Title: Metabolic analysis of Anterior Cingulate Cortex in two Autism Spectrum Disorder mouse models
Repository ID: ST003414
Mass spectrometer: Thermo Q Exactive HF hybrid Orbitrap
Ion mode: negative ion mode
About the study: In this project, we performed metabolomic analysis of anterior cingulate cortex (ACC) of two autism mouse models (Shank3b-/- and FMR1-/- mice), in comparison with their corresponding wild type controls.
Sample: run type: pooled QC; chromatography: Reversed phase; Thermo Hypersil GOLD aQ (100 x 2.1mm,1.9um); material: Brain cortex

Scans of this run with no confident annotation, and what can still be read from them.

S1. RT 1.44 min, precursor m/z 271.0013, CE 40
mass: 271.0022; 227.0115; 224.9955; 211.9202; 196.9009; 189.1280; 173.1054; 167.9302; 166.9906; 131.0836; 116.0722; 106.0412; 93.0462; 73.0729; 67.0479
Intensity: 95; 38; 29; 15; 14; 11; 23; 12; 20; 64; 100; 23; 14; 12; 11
Neutral losses: CO2 to 227.0115. The spectrum may be mixed.

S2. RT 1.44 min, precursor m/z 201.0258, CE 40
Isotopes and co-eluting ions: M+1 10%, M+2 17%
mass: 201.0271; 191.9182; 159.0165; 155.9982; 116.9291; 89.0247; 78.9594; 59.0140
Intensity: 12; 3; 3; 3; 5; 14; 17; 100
Not annotated.

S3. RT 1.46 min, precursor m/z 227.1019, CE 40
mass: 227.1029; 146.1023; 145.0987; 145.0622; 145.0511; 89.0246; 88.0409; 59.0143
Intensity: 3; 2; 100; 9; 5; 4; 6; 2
Not annotated. The spectrum may be mixed.

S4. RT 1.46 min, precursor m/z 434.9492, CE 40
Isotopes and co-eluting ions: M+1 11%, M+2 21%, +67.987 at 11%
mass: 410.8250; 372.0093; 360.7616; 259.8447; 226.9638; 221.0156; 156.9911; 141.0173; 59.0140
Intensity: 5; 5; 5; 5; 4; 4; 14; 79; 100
Likely salt cluster ion: C8H15O12PNaK2-.

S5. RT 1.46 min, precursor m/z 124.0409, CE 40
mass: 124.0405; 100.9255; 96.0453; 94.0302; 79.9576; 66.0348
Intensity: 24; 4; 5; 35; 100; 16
Ion C6H6NO2-, likely [M-H]- of C6H7NO2; structure open. The spectrum may be mixed.

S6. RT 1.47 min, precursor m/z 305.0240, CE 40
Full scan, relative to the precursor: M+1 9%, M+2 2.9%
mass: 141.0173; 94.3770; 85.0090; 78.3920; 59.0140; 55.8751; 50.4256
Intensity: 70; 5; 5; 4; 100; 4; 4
Likely salt cluster ion: C8H12O8Na3-. This scan alone may not settle the call.

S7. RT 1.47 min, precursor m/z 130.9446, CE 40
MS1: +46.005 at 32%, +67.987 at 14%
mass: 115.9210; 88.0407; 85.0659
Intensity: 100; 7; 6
Likely inorganic or metal-containing ion. This scan alone may not settle the call.

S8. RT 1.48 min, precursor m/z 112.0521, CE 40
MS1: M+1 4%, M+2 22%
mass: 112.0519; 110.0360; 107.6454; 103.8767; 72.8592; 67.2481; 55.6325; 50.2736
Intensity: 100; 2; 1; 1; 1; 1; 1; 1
Composition C4H6N3O-; not identified further. Another ion of the same compound would help confirm this.

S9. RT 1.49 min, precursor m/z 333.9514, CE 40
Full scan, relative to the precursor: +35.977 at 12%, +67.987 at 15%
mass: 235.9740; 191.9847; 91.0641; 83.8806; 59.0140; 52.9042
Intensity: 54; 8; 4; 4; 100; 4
Likely salt cluster ion: C6H11NO8PK2-.

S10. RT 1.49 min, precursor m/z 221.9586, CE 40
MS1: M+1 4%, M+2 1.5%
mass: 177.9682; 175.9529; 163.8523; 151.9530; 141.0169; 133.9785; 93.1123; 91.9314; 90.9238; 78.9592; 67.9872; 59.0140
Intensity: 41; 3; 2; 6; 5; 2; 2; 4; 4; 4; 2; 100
Neutral losses: CO2 to 177.9682.

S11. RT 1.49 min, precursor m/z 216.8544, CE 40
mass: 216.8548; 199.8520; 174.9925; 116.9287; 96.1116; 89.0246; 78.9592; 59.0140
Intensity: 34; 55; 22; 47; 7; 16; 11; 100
Unknown. The spectrum may be mixed.

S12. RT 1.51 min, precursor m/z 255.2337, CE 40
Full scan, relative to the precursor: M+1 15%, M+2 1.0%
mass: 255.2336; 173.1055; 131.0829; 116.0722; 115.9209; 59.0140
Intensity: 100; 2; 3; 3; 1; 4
Ion C16H31O2-, likely [M-H]- of C16H32O2; structure open.

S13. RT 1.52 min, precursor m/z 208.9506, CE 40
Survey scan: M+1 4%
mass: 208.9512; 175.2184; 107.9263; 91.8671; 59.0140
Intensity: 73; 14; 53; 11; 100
Likely inorganic or metal-containing ion. This scan alone may not settle the call.

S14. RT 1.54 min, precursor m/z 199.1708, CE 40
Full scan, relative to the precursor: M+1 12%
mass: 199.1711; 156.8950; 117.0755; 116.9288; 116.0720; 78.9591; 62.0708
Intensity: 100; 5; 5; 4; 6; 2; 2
Composition C12H23O2-; not identified further.

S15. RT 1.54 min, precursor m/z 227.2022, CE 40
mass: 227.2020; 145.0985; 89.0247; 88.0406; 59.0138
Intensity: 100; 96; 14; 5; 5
Composition C14H27O2-; not identified further. Much of the strong signal is not assigned to this ion. The spectrum may be mixed.

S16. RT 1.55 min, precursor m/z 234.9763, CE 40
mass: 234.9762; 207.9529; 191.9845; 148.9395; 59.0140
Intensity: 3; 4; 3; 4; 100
Candidate ion formulas, none certain: C6H4ClN2O6- (67% of fragment height).

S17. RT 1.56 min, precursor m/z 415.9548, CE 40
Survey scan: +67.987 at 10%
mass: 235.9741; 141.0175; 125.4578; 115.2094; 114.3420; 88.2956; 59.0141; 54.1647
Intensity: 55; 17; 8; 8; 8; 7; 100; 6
Likely salt cluster ion: C8H14NO10PNaK2-.

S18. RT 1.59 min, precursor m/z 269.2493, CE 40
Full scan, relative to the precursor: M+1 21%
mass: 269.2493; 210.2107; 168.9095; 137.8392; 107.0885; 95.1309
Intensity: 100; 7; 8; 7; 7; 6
Composition C17H33O2-; not identified further.

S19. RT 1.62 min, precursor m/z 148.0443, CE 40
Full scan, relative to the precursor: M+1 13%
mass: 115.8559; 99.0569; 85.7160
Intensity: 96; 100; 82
Best ion formula, uncertain: C5H10NO2S-. This scan alone may not settle the call. Much of the strong signal is not assigned to this ion.

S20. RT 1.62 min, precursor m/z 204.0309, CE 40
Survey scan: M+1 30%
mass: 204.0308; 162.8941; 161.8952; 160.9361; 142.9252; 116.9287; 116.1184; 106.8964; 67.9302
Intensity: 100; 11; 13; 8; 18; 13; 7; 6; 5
Likely inorganic or metal-containing ion.

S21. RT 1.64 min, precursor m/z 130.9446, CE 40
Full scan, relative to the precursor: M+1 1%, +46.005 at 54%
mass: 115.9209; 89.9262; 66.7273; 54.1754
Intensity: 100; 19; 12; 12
Likely inorganic or metal-containing ion.

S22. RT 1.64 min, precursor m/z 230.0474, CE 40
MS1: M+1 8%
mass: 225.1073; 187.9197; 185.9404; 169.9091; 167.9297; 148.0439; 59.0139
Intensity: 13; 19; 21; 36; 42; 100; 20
Likely inorganic or metal-containing ion.

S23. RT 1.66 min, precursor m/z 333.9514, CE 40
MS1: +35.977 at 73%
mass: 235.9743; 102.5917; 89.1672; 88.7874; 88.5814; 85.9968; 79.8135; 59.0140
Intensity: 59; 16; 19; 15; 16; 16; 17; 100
Likely salt cluster ion: C6H11NO8PK2-.

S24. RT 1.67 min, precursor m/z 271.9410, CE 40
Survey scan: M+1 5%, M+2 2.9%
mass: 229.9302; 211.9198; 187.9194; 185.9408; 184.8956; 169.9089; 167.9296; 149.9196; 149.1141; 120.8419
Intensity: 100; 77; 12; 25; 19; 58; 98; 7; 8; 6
Likely inorganic or metal-containing ion.

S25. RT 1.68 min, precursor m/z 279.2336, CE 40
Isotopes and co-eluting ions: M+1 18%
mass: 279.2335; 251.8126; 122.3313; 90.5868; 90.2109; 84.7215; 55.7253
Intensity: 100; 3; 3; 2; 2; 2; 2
Best ion formula, uncertain: C18H31O2-. This scan alone may not settle the call.
